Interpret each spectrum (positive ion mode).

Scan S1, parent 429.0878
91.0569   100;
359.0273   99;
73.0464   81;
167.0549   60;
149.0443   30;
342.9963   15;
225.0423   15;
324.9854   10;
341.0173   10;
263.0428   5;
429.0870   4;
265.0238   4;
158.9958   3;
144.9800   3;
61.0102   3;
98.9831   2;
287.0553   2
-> Reads as siloxane background ion. Confidence 0.95. tR 72 s.

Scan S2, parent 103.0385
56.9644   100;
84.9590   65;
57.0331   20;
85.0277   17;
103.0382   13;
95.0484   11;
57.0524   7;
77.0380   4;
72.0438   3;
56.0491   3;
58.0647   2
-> Ion formula C4H7O3+; adduct and structure open. Possibly formed in the source. Some main peaks are unassigned, so the spectrum may be mixed. tR 76 s.

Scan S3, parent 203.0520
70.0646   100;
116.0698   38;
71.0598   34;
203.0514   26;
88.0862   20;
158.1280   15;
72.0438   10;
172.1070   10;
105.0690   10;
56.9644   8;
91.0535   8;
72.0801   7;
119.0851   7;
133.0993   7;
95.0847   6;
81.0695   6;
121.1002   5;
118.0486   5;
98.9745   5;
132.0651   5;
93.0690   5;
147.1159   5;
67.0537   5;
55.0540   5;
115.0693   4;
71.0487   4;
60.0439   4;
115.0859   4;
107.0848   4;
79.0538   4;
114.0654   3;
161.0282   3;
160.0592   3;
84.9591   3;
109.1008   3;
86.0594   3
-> Low-mass fragments fit 105.0690 C8H9+, 91.0535 C7H7+, 72.0438 C3H6NO+, 71.0598 C3H7N2+. tR 80 s.

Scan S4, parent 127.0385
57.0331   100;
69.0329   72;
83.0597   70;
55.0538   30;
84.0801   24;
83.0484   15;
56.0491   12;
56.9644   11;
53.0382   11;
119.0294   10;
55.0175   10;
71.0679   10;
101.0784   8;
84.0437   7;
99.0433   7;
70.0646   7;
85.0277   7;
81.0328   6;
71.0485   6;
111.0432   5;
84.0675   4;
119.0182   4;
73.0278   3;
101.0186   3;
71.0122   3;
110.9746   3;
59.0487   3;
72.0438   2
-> Mass differences fit CO2 to 83.0484, C2H2O3 to 53.0382. Low-mass fragments fit 99.0433 C5H7O2+, 85.0277 C4H5O2+, 83.0484 C5H7O+, 81.0328 C5H5O+, 71.0485 C4H7O+, 69.0329 C4H5O+, 57.0331 C3H5O+, 55.0538 C4H7+, 55.0175 C3H3O+, 53.0382 C4H5+. tR 75 s.

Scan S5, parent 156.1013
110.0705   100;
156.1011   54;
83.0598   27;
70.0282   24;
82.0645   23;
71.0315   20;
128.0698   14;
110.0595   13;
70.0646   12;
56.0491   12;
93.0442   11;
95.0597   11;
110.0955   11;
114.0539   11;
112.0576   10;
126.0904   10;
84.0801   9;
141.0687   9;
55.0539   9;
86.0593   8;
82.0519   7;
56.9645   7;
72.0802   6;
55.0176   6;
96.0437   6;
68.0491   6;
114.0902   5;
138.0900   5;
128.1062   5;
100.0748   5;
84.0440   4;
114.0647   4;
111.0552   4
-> Ion formula C8H14NO2+; adduct and structure open. tR 76 s.

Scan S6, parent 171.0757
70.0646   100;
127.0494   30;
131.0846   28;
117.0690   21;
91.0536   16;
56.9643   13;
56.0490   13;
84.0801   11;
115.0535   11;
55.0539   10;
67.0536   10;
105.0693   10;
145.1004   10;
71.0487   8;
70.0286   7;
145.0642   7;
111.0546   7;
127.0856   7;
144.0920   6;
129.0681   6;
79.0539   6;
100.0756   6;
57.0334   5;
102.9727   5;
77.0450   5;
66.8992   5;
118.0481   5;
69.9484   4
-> Tentative composition C7H11N2O3+. Confidence 0.53. tR 76 s.
Assigned peaks: 127.0856 C6H11N2O+ loss of CO2 | 127.0494 C5H7N2O2+ loss of C2H4O | 118.0481 C4H8NO3+ loss of C3H3N | 111.0546 C5H7N2O+ loss of C2H4O2 | 100.0756 C5H10NO+ loss of C2HNO2 | 84.0801 C5H10N+ loss of C2HNO3 | 79.0539 C6H7+ loss of CH4N2O3 | 71.0487 C4H7O+ | 70.0646 C4H8N+ | 70.0286 C3H4NO+ | 67.0536 C5H7+ | 57.0334 C3H5O+ | 56.0490 C3H6N+ | 55.0539 C4H7+

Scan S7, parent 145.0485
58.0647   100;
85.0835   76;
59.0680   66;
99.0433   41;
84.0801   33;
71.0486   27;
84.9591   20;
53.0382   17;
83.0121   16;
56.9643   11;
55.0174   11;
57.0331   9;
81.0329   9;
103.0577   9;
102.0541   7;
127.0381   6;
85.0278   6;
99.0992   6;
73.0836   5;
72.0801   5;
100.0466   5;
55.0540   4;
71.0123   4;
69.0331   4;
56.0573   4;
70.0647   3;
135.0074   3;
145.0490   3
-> Mass differences fit CH2O2 to 99.0433, C2H2O3 to 71.0486. Low-mass fragments fit 127.0381 C6H7O3+, 99.0433 C5H7O2+, 85.0278 C4H5O2+, 83.0121 C4H3O2+, 81.0329 C5H5O+, 71.0486 C4H7O+, 57.0331 C3H5O+, 55.0174 C3H3O+, 53.0382 C4H5+. tR 76 s.

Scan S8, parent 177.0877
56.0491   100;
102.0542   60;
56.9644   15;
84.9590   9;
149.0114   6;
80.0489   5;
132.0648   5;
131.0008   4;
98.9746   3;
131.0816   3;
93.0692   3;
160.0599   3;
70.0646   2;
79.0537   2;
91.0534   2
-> Low-mass fragments fit 102.0542 C4H8NO2+, 56.0491 C3H6N+. tR 79 s.

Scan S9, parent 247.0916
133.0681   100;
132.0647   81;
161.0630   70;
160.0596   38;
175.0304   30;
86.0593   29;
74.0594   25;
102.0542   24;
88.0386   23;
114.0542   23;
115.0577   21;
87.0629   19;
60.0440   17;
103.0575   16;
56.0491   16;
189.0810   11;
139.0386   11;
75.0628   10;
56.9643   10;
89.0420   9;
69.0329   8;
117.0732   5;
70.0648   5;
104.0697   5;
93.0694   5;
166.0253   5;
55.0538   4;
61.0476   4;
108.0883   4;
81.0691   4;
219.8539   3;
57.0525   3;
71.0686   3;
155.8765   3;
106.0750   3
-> Tentative composition C9H15N2O6+. Likely class: Carboxylic acids and derivatives. Confidence 0.71. tR 78 s.
Assigned peaks: 160.0596 C6H10NO4+ loss of C3H5NO2 | 139.0386 C7H7O3+ | 132.0647 C5H10NO3+ | 114.0542 C5H8NO2+ | 104.0697 C4H10NO2+ | 102.0542 C4H8NO2+ | 93.0694 C7H9+ | 88.0386 C3H6NO2+ | 86.0593 C4H8NO+ | 74.0594 C3H8NO+ | 70.0648 C4H8N+ | 69.0329 C4H5O+ | 60.0440 C2H6NO+ | 56.0491 C3H6N+ | 55.0538 C4H7+
Structure candidates for C9H16N2O7 [M+H-H2O]+, most likely first: O=C(O)CN(CO)CCN(CC(=O)O)CC(=O)O, p=24% | not listed, p=76%

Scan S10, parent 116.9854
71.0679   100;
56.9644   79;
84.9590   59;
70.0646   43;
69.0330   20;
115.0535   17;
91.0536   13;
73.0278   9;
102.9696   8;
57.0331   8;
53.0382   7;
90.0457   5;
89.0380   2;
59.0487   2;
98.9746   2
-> Probably not a sample metabolite as such: calcium adduct ion, CaC2H5O3+. Confidence 0.73. tR 79 s.

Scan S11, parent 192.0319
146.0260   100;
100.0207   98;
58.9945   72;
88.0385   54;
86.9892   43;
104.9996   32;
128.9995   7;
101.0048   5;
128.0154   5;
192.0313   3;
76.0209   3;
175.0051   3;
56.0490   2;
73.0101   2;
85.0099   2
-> Tentatively 2-methyl-1,3-thiazolidine-2,4-dicarboxylic acid, CC1(C(=O)O)NC(C(=O)O)CS1 (C6H9NO4S, [M+H]+). Likely class: Carboxylic acids and derivatives. Confidence 0.61. tR 80 s.
Assigned peaks: 192.0313 C6H10NO4S+ (precursor) | 146.0260 C5H8NO2S+ loss of CH2O2 | 128.9995 C5H5O2S+ loss of CH5NO2 | 128.0154 C5H6NOS+ loss of CH2O2 + H2O | 104.9996 C3H5O2S+ loss of C3H5NO2 | 101.0048 C4H5OS+ loss of C2H5NO3 | 100.0207 C4H6NS+ loss of C2H4O4 | 88.0385 C3H6NO2+ | 86.9892 C3H3OS+ | 58.9945 C2H3S+
Structure candidates for C6H9NO4S [M+H]+, most likely first: 2-methyl-1,3-thiazolidine-2,4-dicarboxylic acid, CC1(C(=O)O)NC(C(=O)O)CS1, p=61% | 2-(carboxymethyl)-1,3-thiazolidine-4-carboxylic acid, O=C(O)CC1NC(C(=O)O)CS1, p=6% | thiomorpholine-3,5-dicarboxylic acid, O=C(O)C1CSCC(C(=O)O)N1, p=6% | thiomorpholine-2,5-dicarboxylic acid, O=C(O)C1CSC(C(=O)O)CN1, p=5% | 2-methyl-1,3-thiazolidine-2,5-dicarboxylic acid, CC1(C(=O)O)NCC(C(=O)O)S1, p=4% | not listed, p=18%

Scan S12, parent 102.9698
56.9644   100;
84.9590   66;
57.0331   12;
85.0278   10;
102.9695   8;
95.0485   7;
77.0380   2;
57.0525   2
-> Probably not a sample metabolite as such: calcium adduct ion, CaCH3O3+. Confidence 0.91. tR 79 s.

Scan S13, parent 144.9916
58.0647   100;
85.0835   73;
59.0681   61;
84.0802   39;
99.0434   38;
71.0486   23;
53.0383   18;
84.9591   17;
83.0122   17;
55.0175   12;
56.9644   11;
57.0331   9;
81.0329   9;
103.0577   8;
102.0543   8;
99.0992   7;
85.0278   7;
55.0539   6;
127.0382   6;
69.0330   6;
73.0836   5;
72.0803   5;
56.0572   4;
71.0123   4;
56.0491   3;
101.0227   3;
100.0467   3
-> Low-mass fragments fit 83.0122 C4H3O2+. tR 73 s.

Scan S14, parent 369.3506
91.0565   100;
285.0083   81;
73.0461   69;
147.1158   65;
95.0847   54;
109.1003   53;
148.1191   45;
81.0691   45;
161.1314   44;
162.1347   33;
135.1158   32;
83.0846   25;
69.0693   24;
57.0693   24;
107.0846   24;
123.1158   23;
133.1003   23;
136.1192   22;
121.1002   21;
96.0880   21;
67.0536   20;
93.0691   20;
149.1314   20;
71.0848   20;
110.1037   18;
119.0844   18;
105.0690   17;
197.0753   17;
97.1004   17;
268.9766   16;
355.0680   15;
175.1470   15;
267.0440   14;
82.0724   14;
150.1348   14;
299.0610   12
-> Ion formula C27H45+; adduct and structure open. Likely class: Steroids and steroid derivatives. A better scan would help confirm this. Confidence 0.98. tR 78 s.
Assigned peaks: 175.1470 C13H19+ | 161.1314 C12H17+ | 149.1314 C11H17+ | 147.1158 C11H15+ | 135.1158 C10H15+ | 133.1003 C10H13+ | 123.1158 C9H15+ | 121.1002 C9H13+ | 119.0844 C9H11+ | 109.1003 C8H13+ | 107.0846 C8H11+ | 105.0690 C8H9+ | 97.1004 C7H13+ | 95.0847 C7H11+ | 93.0691 C7H9+ | 83.0846 C6H11+ | 81.0691 C6H9+ | 71.0848 C5H11+ | 69.0693 C5H9+ | 67.0536 C5H7+ | 57.0693 C4H9+
Structure candidates, most likely first: Cholestan-3-One, CC(C)CCCC(C)C1CCC2C3CCC4CC(=O)CCC4(C)C3CCC12C as [M+H-H2O]+, p=16% | 5-beta-cholestan-3-beta,6-beta-diol, CC(C)CCCC(C)C1CCC2C3CC(O)C4CC(O)CCC4(C)C3CCC12C as [M+H-2H2O]+, p=6% | 5beta-cholestane-3alpha,7alpha-diol, CC(C)CCCC(C)C1CCC2C3C(O)CC4CC(O)CCC4(C)C3CCC12C as [M+H-2H2O]+, p=6% | 5alpha-Hydroxycholesterol, CC(C)CCCC(C)C1CCC2C3CCC4(O)CC(O)CCC4(C)C3CCC12C as [M+H-2H2O]+, p=5% | CC(C)CCCC(C)C1CCC2C3CCC4CC(O)CC(O)C4(C)C3CCC12C as [M+H-2H2O]+, p=5% | not listed, p=62%

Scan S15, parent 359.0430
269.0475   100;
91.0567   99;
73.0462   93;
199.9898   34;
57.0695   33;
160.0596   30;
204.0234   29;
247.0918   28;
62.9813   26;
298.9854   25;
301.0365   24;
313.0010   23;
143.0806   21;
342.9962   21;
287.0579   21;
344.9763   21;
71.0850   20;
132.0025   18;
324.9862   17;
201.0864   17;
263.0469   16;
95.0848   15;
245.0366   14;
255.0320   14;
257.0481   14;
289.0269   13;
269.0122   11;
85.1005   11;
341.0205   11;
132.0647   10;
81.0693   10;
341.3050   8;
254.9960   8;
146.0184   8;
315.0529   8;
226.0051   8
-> Mass differences fit C2H6O to 313.0010. Low-mass fragments fit 143.0806 C6H11N2O2+, 132.0647 C5H10NO3+, 95.0848 C7H11+, 85.1005 C6H13+, 81.0693 C6H9+, 71.0850 C5H11+, 57.0695 C4H9+. tR 72 s.

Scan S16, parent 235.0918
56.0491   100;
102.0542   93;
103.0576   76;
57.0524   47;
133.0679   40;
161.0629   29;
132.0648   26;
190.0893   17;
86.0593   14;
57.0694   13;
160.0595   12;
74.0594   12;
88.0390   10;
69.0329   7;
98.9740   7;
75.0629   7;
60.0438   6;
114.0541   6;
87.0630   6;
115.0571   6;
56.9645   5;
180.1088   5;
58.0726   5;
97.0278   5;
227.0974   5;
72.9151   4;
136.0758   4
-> Tentatively Ethylenediaminetriacetic acid, O=C(O)CNCCN(CC(=O)O)CC(=O)O (C8H14N2O6, [M+H]+). Likely class: Carboxylic acids and derivatives. Confidence 0.69. tR 73 s.
Assigned peaks: 160.0595 C6H10NO4+ loss of C2H5NO2 | 132.0648 C5H10NO3+ | 114.0541 C5H8NO2+ | 102.0542 C4H8NO2+ | 97.0278 C5H5O2+ | 88.0390 C3H6NO2+ | 86.0593 C4H8NO+ | 74.0594 C3H8NO+ | 69.0329 C4H5O+ | 60.0438 C2H6NO+ | 57.0694 C4H9+ | 56.0491 C3H6N+
Structure candidates for C8H14N2O6 [M+H]+, most likely first: Ethylenediaminetriacetic acid, O=C(O)CNCCN(CC(=O)O)CC(=O)O, p=69% | not listed, p=31%

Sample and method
Organism: Homo sapiens
Acquired on: Orbitrap Fusion Lumos
Study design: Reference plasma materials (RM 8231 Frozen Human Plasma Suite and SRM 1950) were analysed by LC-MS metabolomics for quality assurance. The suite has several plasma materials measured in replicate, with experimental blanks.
Sample: group: suite 3 material C; method: C18 HSS T3, positive mode; extract: cold ethanol protein precipitation; material: plasma (NIST RM 8231 suite)
Data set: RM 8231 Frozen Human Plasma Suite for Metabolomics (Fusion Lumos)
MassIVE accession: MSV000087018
